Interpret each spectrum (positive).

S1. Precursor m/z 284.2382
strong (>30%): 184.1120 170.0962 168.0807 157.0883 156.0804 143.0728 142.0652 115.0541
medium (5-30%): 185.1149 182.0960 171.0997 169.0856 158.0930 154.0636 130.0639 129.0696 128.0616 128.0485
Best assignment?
C20H30N+; most likely C20H29N as [M+H]+. No structure assigned. Retention time: 1.6 min.
Annotated peaks: m/z 115.0541 C9H7+ loss of C11H23N; m/z 128.0485 C9H6N+ loss of C11H24; m/z 128.0616 C10H8+•; m/z 129.0696 C10H9+ loss of C10H21N; m/z 142.0652 C10H8N+ loss of C10H22; m/z 143.0728 C10H9N+•; m/z 156.0804 C11H10N+ loss of C9H20; m/z 157.0883 C11H11N+•; m/z 170.0962 C12H12N+ loss of C8H18; m/z 184.1120 C13H14N+ loss of C7H16

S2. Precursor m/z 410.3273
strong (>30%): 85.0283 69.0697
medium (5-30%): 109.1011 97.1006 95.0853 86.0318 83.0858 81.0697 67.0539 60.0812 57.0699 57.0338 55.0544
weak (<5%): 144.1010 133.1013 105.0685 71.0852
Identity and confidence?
A weak lead: CAR 17:2, C24H43NO4, [M+H]+. Retention time: 2.2 min.
Annotated peaks: m/z 55.0544 C4H7+; m/z 57.0338 C3H5O+; m/z 57.0699 C4H9+; m/z 60.0812 C3H10N+; m/z 67.0539 C5H7+; m/z 69.0697 C5H9+; m/z 71.0852 C5H11+; m/z 81.0697 C6H9+; m/z 83.0858 C6H11+; m/z 85.0283 C4H5O2+; m/z 95.0853 C7H11+; m/z 97.1006 C7H13+; m/z 109.1011 C8H13+; m/z 144.1010 C7H14NO2+

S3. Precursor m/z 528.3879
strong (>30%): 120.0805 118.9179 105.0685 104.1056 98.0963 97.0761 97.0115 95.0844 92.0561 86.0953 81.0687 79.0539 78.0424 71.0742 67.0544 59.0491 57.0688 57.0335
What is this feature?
By mass alone: 120.0805 C8H10N+, 98.0963 C6H12N+, 97.0761 C5H9N2+, 79.0539 C6H7+, 67.0544 C5H7+, 59.0491 C3H7O+, 57.0335 C3H5O+. Often a marker: 120.0805 (phenylalanine immonium); isomers are possible. No formula scored well. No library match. Retention time: 2.5 min.

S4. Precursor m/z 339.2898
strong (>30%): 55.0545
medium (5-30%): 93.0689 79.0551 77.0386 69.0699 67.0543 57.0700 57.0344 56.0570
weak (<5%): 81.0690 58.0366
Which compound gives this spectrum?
C21H39O3+; most likely C21H38O3 as [M+H]+. No structure assigned. Retention time: 2.5 min.
Candidates for C21H38O3 [M+H]+, with the chance of each: Glycidyl oleate, CCCCCCCCC=CCCCCCCCC(=O)OCC1CO1: 30%; something else: 70%
Annotated peaks: m/z 55.0545 C4H7+; m/z 57.0344 C3H5O+; m/z 57.0700 C4H9+; m/z 67.0543 C5H7+; m/z 69.0699 C5H9+; m/z 77.0386 C6H5+; m/z 79.0551 C6H7+; m/z 93.0689 C7H9+

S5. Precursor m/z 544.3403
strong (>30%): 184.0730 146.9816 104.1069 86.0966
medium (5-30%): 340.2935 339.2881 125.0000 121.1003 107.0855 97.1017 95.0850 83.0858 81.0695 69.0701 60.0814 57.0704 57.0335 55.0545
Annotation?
Probably LPC 18:1, C26H52NO7P, as [M+Na]+. Retention time: 2.6 min.
Annotated peaks: m/z 55.0545 C4H7+; m/z 57.0335 C3H5O+; m/z 57.0704 C4H9+; m/z 60.0814 C3H10N+; m/z 69.0701 C5H9+; m/z 81.0695 C6H9+; m/z 83.0858 C6H11+; m/z 86.0966 C5H12N+; m/z 95.0850 C7H11+; m/z 97.1017 C7H13+; m/z 104.1069 C5H14NO+; m/z 107.0855 C8H11+; m/z 121.1003 C9H13+; m/z 146.9816 C2H5NaO4P+

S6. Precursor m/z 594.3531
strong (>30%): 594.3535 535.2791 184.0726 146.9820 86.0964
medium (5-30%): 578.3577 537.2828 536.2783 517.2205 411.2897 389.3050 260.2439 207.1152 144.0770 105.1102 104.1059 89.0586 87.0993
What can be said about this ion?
Best ion formula, uncertain: C30H54NNaO7P+. Likely class: Glycerophospholipids. Retention time: 3.2 min.
Annotated peaks: m/z 86.0964 C5H12N+; m/z 104.1059 C5H14NO+; m/z 146.9820 C2H5NaO4P+; m/z 389.3050 C25H41O3+; m/z 411.2897 C27H39O3+ loss of C3H15NNaO4P; m/z 535.2791 C27H45NaO7P+ loss of C3H9N; m/z 594.3535 precursor

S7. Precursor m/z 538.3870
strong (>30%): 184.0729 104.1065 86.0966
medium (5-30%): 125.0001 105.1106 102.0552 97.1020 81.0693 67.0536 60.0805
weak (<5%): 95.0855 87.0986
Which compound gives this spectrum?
C27H57NO7P+; most likely C27H56NO7P as [M+H]+. No structure assigned. Likely class: Glycerophospholipids. Retention time: 3.3 min.
Annotated peaks: m/z 60.0805 C3H10N+; m/z 67.0536 C5H7+; m/z 81.0693 C6H9+; m/z 86.0966 C5H12N+; m/z 97.1020 C7H13+; m/z 102.0552 C4H8NO2+; m/z 104.1065 C5H14NO+; m/z 125.0001 C2H6O4P+; m/z 184.0729 C5H15NO4P+

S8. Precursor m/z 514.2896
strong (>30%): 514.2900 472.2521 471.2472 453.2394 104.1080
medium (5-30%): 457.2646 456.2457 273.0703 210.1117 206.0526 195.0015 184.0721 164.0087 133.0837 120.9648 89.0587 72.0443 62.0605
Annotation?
A weak lead: LPE 19:2, C24H46NO7P, [M+Na]+. Retention time: 3.4 min.
Annotated peaks: m/z 62.0605 C2H8NO+; m/z 72.0443 C3H6NO+; m/z 164.0087 C2H8NNaO4P+; m/z 184.0721 C9H12O4+•; m/z 210.1117 C11H16NO3+; m/z 453.2394 C22H39NaO6P+ loss of C2H7NO; m/z 456.2457 C21H40NNaO6P+ loss of C3H6O; m/z 471.2472 C22H41NaO7P+ loss of C2H5N; m/z 514.2900 precursor

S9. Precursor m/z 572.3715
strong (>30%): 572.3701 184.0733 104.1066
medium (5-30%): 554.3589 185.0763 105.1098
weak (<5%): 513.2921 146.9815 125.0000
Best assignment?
A weak lead: LPC 22:4, C30H54NO7P, [M+H]+. Retention time: 3.4 min.
Annotated peaks: m/z 104.1066 C5H14NO+; m/z 184.0733 C5H15NO4P+; m/z 554.3589 C30H53NO6P+ loss of H2O; m/z 572.3701 precursor

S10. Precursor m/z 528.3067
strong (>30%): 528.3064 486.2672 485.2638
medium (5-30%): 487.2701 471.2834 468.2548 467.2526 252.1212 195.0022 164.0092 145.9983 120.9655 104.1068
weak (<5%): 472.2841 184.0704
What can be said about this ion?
A weak lead: LPE 20:2, C25H48NO7P, [M+Na]+. Retention time: 3.8 min.
Annotated peaks: m/z 104.1068 C5H14NO+; m/z 145.9983 C2H6NNaO3P+; m/z 195.0022 C3H9NaO6P+; m/z 252.1212 C11H19NNaO4+; m/z 467.2526 C23H41NaO6P+ loss of C2H7NO; m/z 471.2834 C23H45NaO6P+ loss of C2H3NO; m/z 485.2638 C23H43NaO7P+ loss of C2H5N; m/z 528.3064 precursor

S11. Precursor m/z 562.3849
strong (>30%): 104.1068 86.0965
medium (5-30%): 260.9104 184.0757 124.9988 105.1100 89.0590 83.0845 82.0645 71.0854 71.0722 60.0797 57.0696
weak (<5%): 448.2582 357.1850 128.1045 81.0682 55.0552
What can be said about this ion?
By mass alone: 104.1068 C5H14NO+, 89.0590 C4H9O2+, 86.0965 C5H12N+, 82.0645 C5H8N+, 71.0854 C5H11+, 57.0696 C4H9+. Often a marker: 104.1068 (choline); isomers are possible. Ranked ion formulas (unconfirmed): C27H58NNaO7P+ 0.24. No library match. Retention time: 4.1 min.

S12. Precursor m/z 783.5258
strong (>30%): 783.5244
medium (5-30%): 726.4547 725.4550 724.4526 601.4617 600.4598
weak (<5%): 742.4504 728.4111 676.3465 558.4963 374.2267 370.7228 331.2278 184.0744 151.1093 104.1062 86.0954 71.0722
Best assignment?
Probably PC 34:6;O, C42H72NO9P, as [M+NH4]+. This scan alone may not settle the call. Retention time: 4.3 min.
Annotated peaks: m/z 86.0954 C5H12N+; m/z 104.1062 C5H14NO+; m/z 724.4526 C39H67NO9P+ loss of C3H9N; m/z 726.4547 C38H67N2O9P+•; m/z 783.5244 precursor

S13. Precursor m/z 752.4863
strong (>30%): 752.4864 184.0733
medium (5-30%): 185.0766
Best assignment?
A weak lead: PS 35:4, C41H72NO10P, [M+H-H2O]+. Retention time: 4.6 min.
Annotated peaks: m/z 184.0733 C5H15NO4P+; m/z 752.4864 precursor

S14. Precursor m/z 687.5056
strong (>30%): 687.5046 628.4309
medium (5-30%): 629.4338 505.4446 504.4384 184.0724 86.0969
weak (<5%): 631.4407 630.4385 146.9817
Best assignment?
Mass differences fit C3H9N to 628.4309. By mass alone: 86.0969 C5H12N+. No formula scored well. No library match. Retention time: 4.7 min.

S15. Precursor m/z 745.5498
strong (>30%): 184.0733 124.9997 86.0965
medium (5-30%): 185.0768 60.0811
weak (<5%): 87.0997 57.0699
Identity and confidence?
Best ion formula, uncertain: C40H78N2O8P+. Retention time: 4.7 min.
Annotated peaks: m/z 60.0811 C3H10N+; m/z 86.0965 C5H12N+; m/z 124.9997 C2H6O4P+; m/z 184.0733 C5H15NO4P+

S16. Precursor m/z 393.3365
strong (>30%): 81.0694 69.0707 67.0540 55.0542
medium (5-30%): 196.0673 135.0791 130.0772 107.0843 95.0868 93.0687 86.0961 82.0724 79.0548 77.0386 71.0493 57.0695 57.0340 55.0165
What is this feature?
By mass alone: 86.0961 C5H12N+, 81.0694 C6H9+, 79.0548 C6H7+, 77.0386 C6H5+, 71.0493 C4H7O+, 69.0707 C5H9+, 67.0540 C5H7+, 57.0695 C4H9+, 57.0340 C3H5O+, 55.0542 C4H7+. No formula scored well. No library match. Retention time: 4.8 min.

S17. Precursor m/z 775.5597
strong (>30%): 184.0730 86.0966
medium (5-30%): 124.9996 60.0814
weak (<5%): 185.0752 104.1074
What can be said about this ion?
By mass alone: 86.0966 C5H12N+, 60.0814 C3H10N+. No formula scored well. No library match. Retention time: 4.9 min.

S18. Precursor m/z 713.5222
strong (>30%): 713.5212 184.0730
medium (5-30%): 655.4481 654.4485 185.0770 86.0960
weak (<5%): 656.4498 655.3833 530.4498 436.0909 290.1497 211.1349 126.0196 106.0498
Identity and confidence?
C39H74N2O7P+; most likely C39H73N2O7P as [M+H]+. No structure assigned. Likely class: Glycerophospholipids. Retention time: 5.0 min.
Annotated peaks: m/z 86.0960 C5H12N+; m/z 184.0730 C5H15NO4P+; m/z 654.4485 C36H65NO7P+ loss of C3H9N; m/z 713.5212 precursor

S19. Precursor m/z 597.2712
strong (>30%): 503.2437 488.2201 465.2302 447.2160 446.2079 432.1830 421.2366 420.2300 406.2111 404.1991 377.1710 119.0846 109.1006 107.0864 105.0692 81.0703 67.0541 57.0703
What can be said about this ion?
Mass differences fit C5H8O4 to 465.2302, C6H8O6 to 421.2366. By mass alone: 119.0846 C9H11+, 109.1006 C8H13+, 105.0692 C8H9+, 81.0703 C6H9+, 67.0541 C5H7+, 57.0703 C4H9+. No formula scored well. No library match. Retention time: 5.1 min.

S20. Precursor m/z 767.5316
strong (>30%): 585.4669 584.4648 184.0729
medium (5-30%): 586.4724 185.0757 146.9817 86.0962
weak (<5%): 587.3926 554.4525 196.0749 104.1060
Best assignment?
A weak lead: SM 35:3;O4, C40H77N2O8P, [M+Na]+. Retention time: 5.2 min.
Annotated peaks: m/z 86.0962 C5H12N+; m/z 104.1060 C5H14NO+; m/z 146.9817 C2H5NaO4P+

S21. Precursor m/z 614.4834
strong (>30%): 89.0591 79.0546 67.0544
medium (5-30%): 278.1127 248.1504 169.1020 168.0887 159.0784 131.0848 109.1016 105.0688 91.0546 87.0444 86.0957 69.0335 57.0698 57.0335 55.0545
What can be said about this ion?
C31H68NO10+; most likely C31H64O10 as [M+NH4]+. No structure assigned. This scan alone may not settle the call. Retention time: 5.2 min.
Candidates for C31H64O10 [M+NH4]+, with the chance of each: CCCCCCCCCCCCCOCCOCCOCCOCCOCCOCCOCCOCCOCCO: 42%; CCCCCCCCOCCOCCOCCOCCOCCOCCOCCOCCOCCOCCCCC: 9%; CCCCCCCOCCOCCOCCOCCOCCOCCOCCOCCOCCOCCCCCC: 8%; something else: 41%
Annotated peaks: m/z 55.0545 C4H7+; m/z 57.0335 C3H5O+; m/z 57.0698 C4H9+; m/z 67.0544 C5H7+; m/z 69.0335 C4H5O+; m/z 79.0546 C6H7+; m/z 87.0444 C4H7O2+; m/z 89.0591 C4H9O2+; m/z 91.0546 C7H7+; m/z 109.1016 C8H13+; m/z 131.0848 C10H11+; m/z 169.1020 C13H13+; m/z 248.1504 C11H22NO5+

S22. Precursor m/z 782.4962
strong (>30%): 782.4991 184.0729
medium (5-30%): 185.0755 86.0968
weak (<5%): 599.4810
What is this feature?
Best ion formula, uncertain: C42H73NO10P+. Retention time: 5.2 min.
Annotated peaks: m/z 86.0968 C5H12N+; m/z 184.0729 C5H15NO4P+; m/z 782.4991 precursor

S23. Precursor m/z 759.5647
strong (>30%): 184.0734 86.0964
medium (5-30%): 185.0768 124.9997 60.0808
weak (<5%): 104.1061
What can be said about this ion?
By mass alone: 86.0964 C5H12N+, 60.0808 C3H10N+. Ranked ion formulas (unconfirmed): C41H80N2O8P+ 0.47. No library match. Retention time: 5.3 min.

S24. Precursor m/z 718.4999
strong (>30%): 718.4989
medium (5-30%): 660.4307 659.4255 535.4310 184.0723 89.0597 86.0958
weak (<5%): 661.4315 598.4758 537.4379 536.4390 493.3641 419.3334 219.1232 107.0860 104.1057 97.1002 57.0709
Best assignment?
Mass differences fit C3H9N to 659.4255. By mass alone: 107.0860 C8H11+, 89.0597 C4H9O2+, 86.0958 C5H12N+. Often a marker: 89.0597 (polyethylene glycol unit); isomers are possible. No formula scored well. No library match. Retention time: 5.3 min.

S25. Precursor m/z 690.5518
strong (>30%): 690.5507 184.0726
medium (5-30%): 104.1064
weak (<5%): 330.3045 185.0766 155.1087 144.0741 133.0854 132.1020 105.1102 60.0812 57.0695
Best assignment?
By mass alone: 132.1020 C6H14NO2+, 104.1064 C5H14NO+. Often a marker: 104.1064 (choline); isomers are possible. No formula scored well. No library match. Retention time: 5.4 min.

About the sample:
Organism: Tunicata
Acquired on: 6545 Q-TOF LC/MS
Preparation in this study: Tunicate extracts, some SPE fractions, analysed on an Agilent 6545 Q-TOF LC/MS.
Method: Agilent 6545 Q-TOF LC/MS
Material: tunicate
Dataset: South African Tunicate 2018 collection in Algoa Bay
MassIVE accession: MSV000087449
